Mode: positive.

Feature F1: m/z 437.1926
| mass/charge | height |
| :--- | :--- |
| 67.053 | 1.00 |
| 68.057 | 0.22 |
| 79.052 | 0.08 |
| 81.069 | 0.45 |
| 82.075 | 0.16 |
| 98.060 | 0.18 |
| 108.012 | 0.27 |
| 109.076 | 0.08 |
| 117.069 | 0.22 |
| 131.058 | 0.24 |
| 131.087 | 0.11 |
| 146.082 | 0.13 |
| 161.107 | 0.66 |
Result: Ion formula probably C24H30NaO6+. This scan alone may not settle the call. RT = 8.6 min

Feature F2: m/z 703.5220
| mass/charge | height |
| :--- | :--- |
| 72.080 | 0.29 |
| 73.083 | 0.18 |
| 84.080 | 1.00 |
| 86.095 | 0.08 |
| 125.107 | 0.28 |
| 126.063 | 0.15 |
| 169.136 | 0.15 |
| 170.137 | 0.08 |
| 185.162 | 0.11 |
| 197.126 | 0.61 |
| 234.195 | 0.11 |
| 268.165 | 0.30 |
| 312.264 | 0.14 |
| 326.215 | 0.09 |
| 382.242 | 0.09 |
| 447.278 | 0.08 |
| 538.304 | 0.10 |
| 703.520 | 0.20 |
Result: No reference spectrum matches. Formula: undetermined. Fragments with one fitting formula: 125.107 C7H13N2+, 86.095 C5H12N+, 84.080 C5H10N+, 72.080 C4H10N+. RT = 8.6 min

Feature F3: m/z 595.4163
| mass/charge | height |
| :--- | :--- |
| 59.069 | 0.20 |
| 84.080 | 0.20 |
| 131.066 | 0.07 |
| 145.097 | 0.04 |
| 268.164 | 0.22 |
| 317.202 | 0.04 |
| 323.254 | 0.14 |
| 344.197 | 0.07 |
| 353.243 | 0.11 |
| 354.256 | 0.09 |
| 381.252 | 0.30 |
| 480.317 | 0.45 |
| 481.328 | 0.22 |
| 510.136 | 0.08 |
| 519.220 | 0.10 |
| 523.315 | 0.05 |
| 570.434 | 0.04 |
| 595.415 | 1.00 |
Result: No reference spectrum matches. Formula: undetermined. Fragments with one fitting formula: 145.097 C6H13N2O2+, 84.080 C5H10N+. RT = 8.7 min

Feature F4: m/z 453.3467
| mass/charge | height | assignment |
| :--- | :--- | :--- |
| 67.054 | 0.14 | C5H7+ |
| 69.070 | 0.08 | C5H9+ |
| 81.069 | 0.50 | C6H9+ |
| 82.072 | 0.04 |  |
| 93.068 | 0.05 |  |
| 95.049 | 0.04 |  |
| 95.086 | 0.29 | C7H11+ |
| 96.088 | 0.04 |  |
| 109.101 | 0.05 | C8H13+ |
| 110.066 | 0.05 |  |
| 125.094 | 0.05 |  |
| 149.130 | 0.06 |  |
| 175.123 | 1.00 | C11H15N2+ |
| 176.126 | 0.11 |  |
| 177.132 | 0.04 |  |
| 196.137 | 0.05 |  |
| 298.001 | 0.04 |  |
| 305.673 | 0.05 |  |
Result: Ion formula probably C29H45N2O2+. This scan alone may not settle the call. RT = 8.6 min

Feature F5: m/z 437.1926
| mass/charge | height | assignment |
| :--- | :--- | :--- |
| 81.102 | 0.04 |  |
| 95.083 | 1.00 |  |
| 109.102 | 0.20 | C8H13+ |
| 149.135 | 0.14 |  |
| 161.108 | 0.61 |  |
| 226.135 | 0.22 | C16H18O+• |
| 239.136 | 0.61 |  |
| 303.121 | 0.91 |  |
| 306.805 | 0.96 |  |
Result: Ion formula probably C24H30NaO6+. This scan alone may not settle the call. RT = 8.7 min

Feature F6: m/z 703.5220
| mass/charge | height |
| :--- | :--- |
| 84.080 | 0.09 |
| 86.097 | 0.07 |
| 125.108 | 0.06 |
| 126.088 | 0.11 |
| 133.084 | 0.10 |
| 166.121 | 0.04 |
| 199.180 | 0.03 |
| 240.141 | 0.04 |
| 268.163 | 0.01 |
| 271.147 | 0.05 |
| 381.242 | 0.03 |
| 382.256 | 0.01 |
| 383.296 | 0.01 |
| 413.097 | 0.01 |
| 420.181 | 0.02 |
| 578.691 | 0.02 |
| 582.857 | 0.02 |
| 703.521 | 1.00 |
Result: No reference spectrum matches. Formula: undetermined. Fragments with one fitting formula: 86.097 C5H12N+, 84.080 C5H10N+. RT = 8.6 min

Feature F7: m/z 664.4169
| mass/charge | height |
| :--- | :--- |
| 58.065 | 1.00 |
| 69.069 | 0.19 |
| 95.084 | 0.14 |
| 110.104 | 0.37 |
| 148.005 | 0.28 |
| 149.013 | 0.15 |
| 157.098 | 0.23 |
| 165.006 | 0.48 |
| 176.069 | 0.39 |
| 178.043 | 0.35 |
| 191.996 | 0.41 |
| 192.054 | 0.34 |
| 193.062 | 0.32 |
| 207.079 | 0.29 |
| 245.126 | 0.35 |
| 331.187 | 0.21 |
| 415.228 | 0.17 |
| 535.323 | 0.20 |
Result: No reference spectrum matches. Formula: undetermined. Fragments with one fitting formula: 69.069 C5H9+, 58.065 C3H8N+. RT = 8.6 min

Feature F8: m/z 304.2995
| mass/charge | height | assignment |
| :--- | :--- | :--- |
| 58.065 | 0.33 | C3H8N+ |
| 63.022 | 0.07 | C5H3+ |
| 65.038 | 0.08 | C5H5+ |
| 91.054 | 1.00 | C7H7+ |
| 92.056 | 0.24 |  |
| 261.057 | 0.04 |  |
Result: Likely Benzododecinium, CCCCCCCCCCCC[N+](C)(C)Cc1ccccc1 or a close isomer (C21H38N, [M]+). Class: Benzene and substituted derivatives. RT = 8.6 min.
Chance of each structure for C21H38N [M]+: Benzododecinium, CCCCCCCCCCCC[N+](C)(C)Cc1ccccc1, p=0.89; not listed, p=0.11

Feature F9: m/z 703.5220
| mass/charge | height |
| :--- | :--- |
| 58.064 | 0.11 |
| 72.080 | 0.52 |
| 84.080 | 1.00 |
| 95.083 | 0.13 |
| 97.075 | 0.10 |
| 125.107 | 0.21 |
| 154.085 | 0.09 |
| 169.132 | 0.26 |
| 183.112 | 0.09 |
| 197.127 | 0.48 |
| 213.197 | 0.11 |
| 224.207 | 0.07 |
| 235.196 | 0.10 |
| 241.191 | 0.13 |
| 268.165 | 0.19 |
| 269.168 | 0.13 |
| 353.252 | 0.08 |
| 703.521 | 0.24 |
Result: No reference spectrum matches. Formula: undetermined. Fragments with one fitting formula: 125.107 C7H13N2+, 97.075 C5H9N2+, 84.080 C5H10N+, 72.080 C4H10N+, 58.064 C3H8N+. RT = 8.7 min

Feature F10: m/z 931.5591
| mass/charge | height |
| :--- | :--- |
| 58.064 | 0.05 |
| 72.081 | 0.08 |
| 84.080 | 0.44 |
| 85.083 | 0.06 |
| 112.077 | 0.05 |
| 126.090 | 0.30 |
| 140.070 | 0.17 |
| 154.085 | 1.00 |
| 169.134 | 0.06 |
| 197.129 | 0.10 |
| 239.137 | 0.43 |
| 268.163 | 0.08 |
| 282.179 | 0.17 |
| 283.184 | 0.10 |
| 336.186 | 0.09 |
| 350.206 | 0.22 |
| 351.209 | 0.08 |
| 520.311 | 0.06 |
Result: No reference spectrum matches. Formula: undetermined. Fragments with one fitting formula: 169.134 C9H17N2O+, 84.080 C5H10N+, 72.081 C4H10N+, 58.064 C3H8N+. RT = 8.6 min

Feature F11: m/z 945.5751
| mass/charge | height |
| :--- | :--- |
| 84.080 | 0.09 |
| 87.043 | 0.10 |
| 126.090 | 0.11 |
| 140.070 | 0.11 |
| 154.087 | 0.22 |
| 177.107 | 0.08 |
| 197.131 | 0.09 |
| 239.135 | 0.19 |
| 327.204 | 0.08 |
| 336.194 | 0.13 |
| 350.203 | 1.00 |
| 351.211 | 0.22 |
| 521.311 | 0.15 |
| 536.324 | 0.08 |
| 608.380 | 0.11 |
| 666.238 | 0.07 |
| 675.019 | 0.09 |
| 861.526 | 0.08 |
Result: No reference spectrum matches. Formula: undetermined. Fragments with one fitting formula: 154.087 C8H12NO2+, 87.043 C4H7O2+, 84.080 C5H10N+. RT = 8.7 min

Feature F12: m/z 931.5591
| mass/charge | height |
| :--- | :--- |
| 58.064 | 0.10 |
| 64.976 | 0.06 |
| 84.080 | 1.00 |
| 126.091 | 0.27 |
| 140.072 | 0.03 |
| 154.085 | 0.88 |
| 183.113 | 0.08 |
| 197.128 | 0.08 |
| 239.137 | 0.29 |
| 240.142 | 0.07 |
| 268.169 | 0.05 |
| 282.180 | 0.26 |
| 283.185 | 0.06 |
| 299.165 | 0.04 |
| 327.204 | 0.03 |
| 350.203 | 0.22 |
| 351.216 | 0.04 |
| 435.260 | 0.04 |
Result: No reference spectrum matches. Formula: undetermined. Fragments with one fitting formula: 84.080 C5H10N+, 58.064 C3H8N+. RT = 8.6 min

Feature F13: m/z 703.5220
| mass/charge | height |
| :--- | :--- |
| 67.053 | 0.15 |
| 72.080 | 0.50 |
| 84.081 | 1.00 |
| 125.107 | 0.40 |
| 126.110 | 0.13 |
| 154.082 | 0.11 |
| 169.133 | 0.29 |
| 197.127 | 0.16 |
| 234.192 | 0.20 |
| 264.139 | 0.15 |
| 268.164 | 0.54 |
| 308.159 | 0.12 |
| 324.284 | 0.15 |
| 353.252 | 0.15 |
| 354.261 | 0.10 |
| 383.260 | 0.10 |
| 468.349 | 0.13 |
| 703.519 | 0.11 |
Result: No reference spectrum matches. Formula: undetermined. Fragments with one fitting formula: 125.107 C7H13N2+, 84.081 C5H10N+, 72.080 C4H10N+. RT = 8.6 min

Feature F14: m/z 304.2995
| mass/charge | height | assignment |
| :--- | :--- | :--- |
| 58.065 | 0.48 | C3H8N+ |
| 65.038 | 0.23 | C5H5+ |
| 79.053 | 0.20 |  |
| 91.054 | 1.00 | C7H7+ |
| 92.055 | 0.38 |  |
| 222.127 | 0.05 |  |
Result: Likely Benzododecinium, CCCCCCCCCCCC[N+](C)(C)Cc1ccccc1 or a close isomer (C21H38N, [M]+). Class: Benzene and substituted derivatives. RT = 8.6 min.
Chance of each structure for C21H38N [M]+: Benzododecinium, CCCCCCCCCCCC[N+](C)(C)Cc1ccccc1, p=0.89; not listed, p=0.11

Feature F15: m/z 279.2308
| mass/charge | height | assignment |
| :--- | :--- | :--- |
| 57.070 | 0.16 | C4H9+ |
| 67.054 | 0.36 | C5H7+ |
| 69.070 | 0.34 | C5H9+ |
| 81.069 | 0.51 | C6H9+ (C12H22O2 lost) |
| 85.056 | 0.26 |  |
| 95.084 | 1.00 |  |
| 97.099 | 0.23 |  |
| 109.102 | 0.90 | C8H13+ (C10H18O2 lost) |
| 111.080 | 0.19 | C7H11O+ (C11H20O lost) |
| 118.074 | 0.24 |  |
| 147.118 | 0.32 | C11H15+ (C7H16O2 lost) |
| 150.133 | 0.20 |  |
| 167.141 | 0.21 |  |
| 169.132 | 0.11 |  |
| 223.095 | 0.17 |  |
| 224.118 | 0.24 |  |
| 261.219 | 0.11 |  |
| 279.230 | 0.42 | precursor |
Result: Ion C18H31O2+, likely [M+H]+ of C18H30O2; structure open. RT = 8.6 min

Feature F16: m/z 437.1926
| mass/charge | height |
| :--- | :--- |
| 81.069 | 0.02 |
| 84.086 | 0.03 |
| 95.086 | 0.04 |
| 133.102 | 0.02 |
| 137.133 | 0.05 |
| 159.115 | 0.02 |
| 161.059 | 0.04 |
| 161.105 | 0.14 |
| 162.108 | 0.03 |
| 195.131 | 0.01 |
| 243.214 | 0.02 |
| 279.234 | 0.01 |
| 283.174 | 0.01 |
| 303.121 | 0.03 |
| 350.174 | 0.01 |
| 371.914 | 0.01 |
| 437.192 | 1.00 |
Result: Ion formula probably C24H30NaO6+. This scan alone may not settle the call. RT = 8.7 min

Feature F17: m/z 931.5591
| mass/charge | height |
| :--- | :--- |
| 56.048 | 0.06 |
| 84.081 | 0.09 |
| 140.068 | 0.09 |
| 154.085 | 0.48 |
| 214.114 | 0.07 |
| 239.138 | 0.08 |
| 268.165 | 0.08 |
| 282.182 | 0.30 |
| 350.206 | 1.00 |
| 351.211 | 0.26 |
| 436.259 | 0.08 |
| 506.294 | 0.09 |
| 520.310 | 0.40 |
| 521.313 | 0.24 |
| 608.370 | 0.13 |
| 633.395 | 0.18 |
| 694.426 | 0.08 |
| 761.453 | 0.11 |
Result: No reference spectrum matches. Formula: undetermined. Fragments with one fitting formula: 84.081 C5H10N+, 56.048 C3H6N+. RT = 8.6 min

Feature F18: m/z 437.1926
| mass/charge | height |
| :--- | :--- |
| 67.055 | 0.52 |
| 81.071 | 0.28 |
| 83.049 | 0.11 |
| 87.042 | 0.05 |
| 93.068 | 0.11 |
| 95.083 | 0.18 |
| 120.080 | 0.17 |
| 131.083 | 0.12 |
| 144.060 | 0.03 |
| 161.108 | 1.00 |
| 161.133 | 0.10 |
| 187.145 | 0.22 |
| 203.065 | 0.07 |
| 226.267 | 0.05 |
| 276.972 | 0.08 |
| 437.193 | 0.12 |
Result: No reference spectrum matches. Formula: undetermined. Fragments with one fitting formula: 161.133 C12H17+, 120.080 C8H10N+, 81.071 C6H9+, 67.055 C5H7+. RT = 8.5 min

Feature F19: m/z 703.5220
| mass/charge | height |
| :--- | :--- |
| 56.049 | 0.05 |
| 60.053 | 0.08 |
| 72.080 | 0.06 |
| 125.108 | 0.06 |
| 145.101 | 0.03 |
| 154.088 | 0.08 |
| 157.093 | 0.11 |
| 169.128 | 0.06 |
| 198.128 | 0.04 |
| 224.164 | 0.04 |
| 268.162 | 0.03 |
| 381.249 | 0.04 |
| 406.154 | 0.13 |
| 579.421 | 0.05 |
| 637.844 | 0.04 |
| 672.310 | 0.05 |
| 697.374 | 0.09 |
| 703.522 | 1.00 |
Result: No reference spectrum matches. Formula: undetermined. Fragments with one fitting formula: 145.101 C11H13+, 125.108 C7H13N2+, 72.080 C4H10N+, 56.049 C3H6N+. RT = 8.7 min

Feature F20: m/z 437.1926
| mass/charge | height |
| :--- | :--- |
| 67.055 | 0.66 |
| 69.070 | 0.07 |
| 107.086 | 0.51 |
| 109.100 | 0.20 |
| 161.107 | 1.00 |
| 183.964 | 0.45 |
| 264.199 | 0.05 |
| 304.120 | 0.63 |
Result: Ion formula probably C24H30NaO6+. This scan alone may not settle the call. RT = 8.7 min

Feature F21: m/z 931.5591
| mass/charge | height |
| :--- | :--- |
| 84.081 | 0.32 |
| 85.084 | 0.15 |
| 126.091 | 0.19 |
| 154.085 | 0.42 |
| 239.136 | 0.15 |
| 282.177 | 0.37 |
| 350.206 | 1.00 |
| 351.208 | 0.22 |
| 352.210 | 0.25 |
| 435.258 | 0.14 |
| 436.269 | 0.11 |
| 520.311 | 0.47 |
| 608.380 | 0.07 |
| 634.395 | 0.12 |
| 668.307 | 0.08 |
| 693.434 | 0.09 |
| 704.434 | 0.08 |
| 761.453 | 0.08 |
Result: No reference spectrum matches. Formula: undetermined. Fragments with one fitting formula: 84.081 C5H10N+. RT = 8.7 min

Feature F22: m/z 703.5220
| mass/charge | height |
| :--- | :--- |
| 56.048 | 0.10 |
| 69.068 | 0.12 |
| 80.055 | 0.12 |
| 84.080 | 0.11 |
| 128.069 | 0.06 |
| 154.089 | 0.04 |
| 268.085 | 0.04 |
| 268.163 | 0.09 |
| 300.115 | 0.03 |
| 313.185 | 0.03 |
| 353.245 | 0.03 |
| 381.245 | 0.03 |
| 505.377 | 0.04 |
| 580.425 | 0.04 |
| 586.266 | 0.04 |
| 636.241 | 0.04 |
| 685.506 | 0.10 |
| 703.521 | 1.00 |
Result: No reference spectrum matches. Formula: undetermined. Fragments with one fitting formula: 84.080 C5H10N+, 56.048 C3H6N+. RT = 8.6 min

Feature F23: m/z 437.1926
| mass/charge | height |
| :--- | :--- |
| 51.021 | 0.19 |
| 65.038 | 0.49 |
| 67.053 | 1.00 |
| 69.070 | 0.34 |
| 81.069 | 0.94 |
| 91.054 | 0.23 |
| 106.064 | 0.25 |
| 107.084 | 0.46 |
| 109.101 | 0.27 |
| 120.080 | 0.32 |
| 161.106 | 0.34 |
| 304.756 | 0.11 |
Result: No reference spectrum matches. Formula candidates: C21H29N2O8+ (83% of fragment height). Fragments with one fitting formula: 161.106 C10H13N2+, 120.080 C8H10N+, 109.101 C8H13+, 91.054 C7H7+, 69.070 C5H9+, 67.053 C5H7+, 65.038 C5H5+. RT = 8.7 min

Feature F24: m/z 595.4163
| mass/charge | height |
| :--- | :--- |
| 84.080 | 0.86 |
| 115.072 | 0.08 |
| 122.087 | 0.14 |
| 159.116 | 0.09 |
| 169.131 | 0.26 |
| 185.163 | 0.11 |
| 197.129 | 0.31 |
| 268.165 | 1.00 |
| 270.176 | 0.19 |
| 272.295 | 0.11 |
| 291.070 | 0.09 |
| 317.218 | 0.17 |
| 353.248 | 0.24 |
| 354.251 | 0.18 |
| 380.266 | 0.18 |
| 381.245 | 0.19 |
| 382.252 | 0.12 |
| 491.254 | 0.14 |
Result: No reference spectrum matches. Formula: undetermined. Fragments with one fitting formula: 159.116 C12H15+, 84.080 C5H10N+. RT = 8.6 min

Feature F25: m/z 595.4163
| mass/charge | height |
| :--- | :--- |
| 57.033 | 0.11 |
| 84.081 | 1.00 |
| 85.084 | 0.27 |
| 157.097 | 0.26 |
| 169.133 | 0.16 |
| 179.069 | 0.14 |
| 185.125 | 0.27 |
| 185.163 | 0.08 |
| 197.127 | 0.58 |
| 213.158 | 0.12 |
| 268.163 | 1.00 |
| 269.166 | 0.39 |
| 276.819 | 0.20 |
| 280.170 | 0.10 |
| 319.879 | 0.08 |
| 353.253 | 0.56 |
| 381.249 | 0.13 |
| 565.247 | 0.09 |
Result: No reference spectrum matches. Formula: undetermined. Fragments with one fitting formula: 84.081 C5H10N+, 57.033 C3H5O+. RT = 8.7 min

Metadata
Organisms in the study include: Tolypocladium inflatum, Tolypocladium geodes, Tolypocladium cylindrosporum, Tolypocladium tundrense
Instrument: 6545 Q-TOF LC/MS
Preparation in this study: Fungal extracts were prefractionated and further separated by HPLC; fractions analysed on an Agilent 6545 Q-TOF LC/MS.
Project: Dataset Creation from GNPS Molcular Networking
